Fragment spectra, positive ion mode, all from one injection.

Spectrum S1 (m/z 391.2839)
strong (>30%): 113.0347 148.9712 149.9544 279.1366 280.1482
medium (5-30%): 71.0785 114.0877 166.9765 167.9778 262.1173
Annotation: Best ion formula, uncertain: C24H39O4+. A better scan would help confirm this. Much of the strong signal is not assigned to this ion. tR 879 s.

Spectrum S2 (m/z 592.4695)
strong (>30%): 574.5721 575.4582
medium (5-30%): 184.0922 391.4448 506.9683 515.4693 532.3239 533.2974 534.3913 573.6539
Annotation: Ion formula C32H67NO6P+; adduct and structure open. A better scan would help confirm this. Much of the strong signal is not assigned to this ion. tR 881 s.

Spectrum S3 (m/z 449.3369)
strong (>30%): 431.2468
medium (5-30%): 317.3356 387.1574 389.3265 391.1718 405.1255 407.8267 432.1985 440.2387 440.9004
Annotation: Best ion formula, uncertain: C26H45N2O4+. A better scan would help confirm this. Much of the strong signal is not assigned to this ion. tR 891 s.

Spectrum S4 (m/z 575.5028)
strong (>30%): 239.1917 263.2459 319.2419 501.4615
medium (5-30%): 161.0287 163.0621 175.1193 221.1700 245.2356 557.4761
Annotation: Best ion formula, uncertain: C37H67O4+. A better scan would help confirm this. Much of the strong signal is not assigned to this ion. tR 896 s.

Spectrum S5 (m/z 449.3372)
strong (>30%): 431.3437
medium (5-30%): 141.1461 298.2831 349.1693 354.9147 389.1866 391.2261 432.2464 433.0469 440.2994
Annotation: Best ion formula, uncertain: C26H45N2O4+. A better scan would help confirm this. Much of the strong signal is not assigned to this ion. tR 903 s.

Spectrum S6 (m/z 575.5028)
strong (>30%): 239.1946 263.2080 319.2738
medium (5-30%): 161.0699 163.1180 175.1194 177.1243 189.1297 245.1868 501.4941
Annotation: Best ion formula, uncertain: C37H67O4+. A better scan would help confirm this. Much of the strong signal is not assigned to this ion. tR 908 s.

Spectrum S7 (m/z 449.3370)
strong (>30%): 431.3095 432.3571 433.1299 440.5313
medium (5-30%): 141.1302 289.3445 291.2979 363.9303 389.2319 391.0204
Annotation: Best ion formula, uncertain: C26H45N2O4+. A better scan would help confirm this. Much of the strong signal is not assigned to this ion. tR 913 s.

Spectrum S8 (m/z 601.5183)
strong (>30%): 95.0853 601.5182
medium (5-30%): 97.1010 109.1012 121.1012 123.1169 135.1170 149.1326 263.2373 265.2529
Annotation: Likely formula C39H70O5 ([M+H-H2O]+, ion C39H69O4+). Confidence 0.84. tR 919 s.
Peak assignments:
m/z 601.5182 C39H69O4+ precursor
m/z 265.2529 C18H33O+
m/z 263.2373 C18H31O+
m/z 149.1326 C11H17+
m/z 135.1170 C10H15+
m/z 123.1169 C9H15+
m/z 121.1012 C9H13+
m/z 109.1012 C8H13+
m/z 97.1010 C7H13+
m/z 95.0853 C7H11+

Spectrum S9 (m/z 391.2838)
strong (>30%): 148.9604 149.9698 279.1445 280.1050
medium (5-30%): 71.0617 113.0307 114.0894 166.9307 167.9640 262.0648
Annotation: Best ion formula, uncertain: C24H39O4+. A better scan would help confirm this. Much of the strong signal is not assigned to this ion. tR 928 s.

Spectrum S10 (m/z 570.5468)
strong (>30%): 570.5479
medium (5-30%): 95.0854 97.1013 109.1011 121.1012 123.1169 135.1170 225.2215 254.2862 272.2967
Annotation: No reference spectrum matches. No confident formula. Low-mass fragments fit 135.1170 C10H15+, 123.1169 C9H15+, 121.1012 C9H13+, 109.1011 C8H13+, 97.1013 C7H13+, 95.0854 C7H11+. tR 936 s.

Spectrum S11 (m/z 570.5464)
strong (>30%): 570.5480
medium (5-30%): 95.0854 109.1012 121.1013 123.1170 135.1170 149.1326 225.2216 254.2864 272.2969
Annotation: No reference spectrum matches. No confident formula. Low-mass fragments fit 149.1326 C11H17+, 135.1170 C10H15+, 123.1170 C9H15+, 121.1013 C9H13+, 109.1012 C8H13+, 95.0854 C7H11+. tR 945 s.

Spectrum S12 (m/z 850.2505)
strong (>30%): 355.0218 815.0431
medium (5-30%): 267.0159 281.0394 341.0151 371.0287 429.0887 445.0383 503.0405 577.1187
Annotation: Reads as siloxane background ion. A better scan would help confirm this. Confidence 0.93. tR 947 s.

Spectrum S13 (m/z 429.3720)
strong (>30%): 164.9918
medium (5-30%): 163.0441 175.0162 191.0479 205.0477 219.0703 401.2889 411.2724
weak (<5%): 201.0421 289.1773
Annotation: Ion formula C29H49O2+; adduct and structure open. A better scan would help confirm this. Much of the strong signal is not assigned to this ion. tR 950 s.

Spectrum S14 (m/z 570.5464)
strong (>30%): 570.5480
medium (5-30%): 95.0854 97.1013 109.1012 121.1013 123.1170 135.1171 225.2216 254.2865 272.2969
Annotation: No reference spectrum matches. No confident formula. Low-mass fragments fit 135.1171 C10H15+, 123.1170 C9H15+, 121.1013 C9H13+, 109.1012 C8H13+, 97.1013 C7H13+, 95.0854 C7H11+. tR 956 s.

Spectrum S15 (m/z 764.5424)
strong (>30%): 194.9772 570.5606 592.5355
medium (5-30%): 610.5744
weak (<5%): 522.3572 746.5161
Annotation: Best ion formula, uncertain: C40H79NO10P+. Confidence 0.67. tR 960 s.
Peak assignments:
m/z 570.5606 C39H72NO+
m/z 522.3572 C26H53NO7P+

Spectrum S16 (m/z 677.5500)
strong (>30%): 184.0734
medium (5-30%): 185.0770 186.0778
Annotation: Best ion formula, uncertain: C37H76N2O6P+. The selected precursor is its M+2 isotope peak. Confidence 0.58. tR 967 s.

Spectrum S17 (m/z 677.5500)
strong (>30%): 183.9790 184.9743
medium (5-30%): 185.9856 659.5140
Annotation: Reads as inorganic or metal-containing ion. Confidence 0.80. tR 968 s.

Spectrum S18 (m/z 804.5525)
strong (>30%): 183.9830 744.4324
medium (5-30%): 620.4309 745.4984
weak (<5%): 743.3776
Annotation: Best ion formula, uncertain: C46H79NO8P+. A better scan would help confirm this. Much of the strong signal is not assigned to this ion. tR 968 s.

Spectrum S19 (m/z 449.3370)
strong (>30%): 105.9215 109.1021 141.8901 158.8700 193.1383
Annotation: Best ion formula, uncertain: C26H45N2O4+. A better scan would help confirm this. tR 970 s.

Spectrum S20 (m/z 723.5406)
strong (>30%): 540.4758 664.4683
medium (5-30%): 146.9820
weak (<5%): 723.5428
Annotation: A weak lead: SM 34:2;O2, C39H77N2O6P, [M+Na]+. Confidence 0.55. tR 982 s.
Peak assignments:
m/z 723.5428 C39H77N2NaO6P+ precursor
m/z 664.4683 C36H68NNaO6P+ (loss of C3H9N)
m/z 146.9820 C2H5NaO4P+

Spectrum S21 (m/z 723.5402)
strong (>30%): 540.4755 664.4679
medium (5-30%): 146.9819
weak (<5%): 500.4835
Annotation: A weak lead: SM 34:2;O2, C39H77N2O6P, [M+Na]+. Confidence 0.54. tR 992 s.
Peak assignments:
m/z 664.4679 C36H68NNaO6P+ (loss of C3H9N)
m/z 540.4755 C34H63NNaO2+
m/z 146.9819 C2H5NaO4P+

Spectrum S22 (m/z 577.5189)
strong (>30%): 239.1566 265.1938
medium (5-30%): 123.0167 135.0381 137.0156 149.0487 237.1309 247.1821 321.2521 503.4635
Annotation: Ion formula C37H69O4+; adduct and structure open. A better scan would help confirm this. tR 996 s.

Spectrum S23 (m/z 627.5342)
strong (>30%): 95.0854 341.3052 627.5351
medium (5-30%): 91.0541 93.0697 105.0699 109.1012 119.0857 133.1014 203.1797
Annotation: Best ion formula, uncertain: C41H71O4+. tR 1010 s.
Peak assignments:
m/z 627.5351 C41H71O4+ precursor
m/z 341.3052 C21H41O3+
m/z 203.1797 C15H23+
m/z 133.1014 C10H13+
m/z 119.0857 C9H11+
m/z 109.1012 C8H13+
m/z 105.0699 C8H9+
m/z 95.0854 C7H11+
m/z 93.0697 C7H9+
m/z 91.0541 C7H7+

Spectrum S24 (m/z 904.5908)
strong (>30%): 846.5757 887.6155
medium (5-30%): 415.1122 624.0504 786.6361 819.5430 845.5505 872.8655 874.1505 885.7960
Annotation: Best ion formula, uncertain: C47H87NO13P+. Much of the strong signal is not assigned to this ion. tR 1013 s.

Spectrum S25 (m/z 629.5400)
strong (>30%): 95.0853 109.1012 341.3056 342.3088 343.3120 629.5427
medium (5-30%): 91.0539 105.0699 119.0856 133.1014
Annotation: Best ion formula, uncertain: C41H71O4+. Class: Glycerolipids. The selected precursor is its M+2 isotope peak. Confidence 0.85. tR 1017 s.

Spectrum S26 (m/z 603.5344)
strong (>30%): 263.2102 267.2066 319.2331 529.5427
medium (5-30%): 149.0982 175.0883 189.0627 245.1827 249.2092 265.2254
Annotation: Best ion formula, uncertain: C39H71O4+. Much of the strong signal is not assigned to this ion. tR 1026 s.

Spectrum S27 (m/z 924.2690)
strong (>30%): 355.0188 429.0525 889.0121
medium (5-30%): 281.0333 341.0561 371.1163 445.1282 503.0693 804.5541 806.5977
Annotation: Reads as siloxane background ion. A better scan would help confirm this. Confidence 0.93. tR 1057 s.

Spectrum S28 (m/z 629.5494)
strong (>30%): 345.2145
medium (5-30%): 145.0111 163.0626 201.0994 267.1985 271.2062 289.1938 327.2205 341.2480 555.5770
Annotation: Best ion formula, uncertain: C41H73O4+. Much of the strong signal is not assigned to this ion. tR 1064 s.

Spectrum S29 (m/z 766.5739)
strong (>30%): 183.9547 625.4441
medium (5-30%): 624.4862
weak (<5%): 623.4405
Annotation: Best ion formula, uncertain: C44H81NO7P+. Class: Glycerophospholipids. A better scan would help confirm this. Confidence 0.90. tR 1128 s.

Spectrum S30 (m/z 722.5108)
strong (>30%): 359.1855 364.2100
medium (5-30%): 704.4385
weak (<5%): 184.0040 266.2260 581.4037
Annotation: Ion formula C41H73NO7P+; adduct and structure open. A better scan would help confirm this. tR 1136 s.

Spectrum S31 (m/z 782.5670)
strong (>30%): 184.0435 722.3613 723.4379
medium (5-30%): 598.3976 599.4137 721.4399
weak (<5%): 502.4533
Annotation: Best ion formula, uncertain: C44H81NO8P+. Much of the strong signal is not assigned to this ion. tR 1143 s.

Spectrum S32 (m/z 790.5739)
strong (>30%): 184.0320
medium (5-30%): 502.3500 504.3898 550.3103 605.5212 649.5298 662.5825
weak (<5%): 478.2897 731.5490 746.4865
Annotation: Best ion formula, uncertain: C46H81NO7P+. A better scan would help confirm this. Confidence 0.74. tR 1161 s.
Peak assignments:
m/z 649.5298 C40H74O4P+

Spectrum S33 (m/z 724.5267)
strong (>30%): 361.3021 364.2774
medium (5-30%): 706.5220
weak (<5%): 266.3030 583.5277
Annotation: A weak lead: PE 36:3, C41H76NO8P, [M+H-H2O]+. A better scan would help confirm this. Confidence 0.64. tR 1209 s.

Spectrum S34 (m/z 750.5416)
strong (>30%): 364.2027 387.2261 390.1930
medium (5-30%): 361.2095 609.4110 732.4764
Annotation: Best ion formula, uncertain: C43H77NO7P+. A better scan would help confirm this. tR 1220 s.

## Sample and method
Organism: Homo sapiens
Mass spectrometer: LTQ Velos ETD
Study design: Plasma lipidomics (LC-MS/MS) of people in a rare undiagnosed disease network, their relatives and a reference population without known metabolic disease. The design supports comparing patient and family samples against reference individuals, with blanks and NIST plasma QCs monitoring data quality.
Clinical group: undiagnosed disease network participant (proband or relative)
Material: blood plasma
Method: LC-MS/MS lipidomics positive mode
Study: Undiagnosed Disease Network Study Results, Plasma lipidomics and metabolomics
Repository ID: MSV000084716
